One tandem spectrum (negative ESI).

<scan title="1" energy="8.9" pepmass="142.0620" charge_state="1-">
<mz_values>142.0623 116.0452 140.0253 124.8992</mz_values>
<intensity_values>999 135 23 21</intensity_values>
<ion>"C5H8N3O2- (precursor)" "C3H6N3O2- loss of C2H2" "" ""</ion>
</scan>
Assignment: Tentative composition C5H8N3O2-. This scan alone may not settle the call. (p = 0.69). It comes off at 2.9 min.

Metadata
Sample origin: Homo sapiens
MS platform: Agilent 6550 QTOF
Method: RPLC negative mode
Clinical group: unexplained infertility
Material: follicular fluid
Run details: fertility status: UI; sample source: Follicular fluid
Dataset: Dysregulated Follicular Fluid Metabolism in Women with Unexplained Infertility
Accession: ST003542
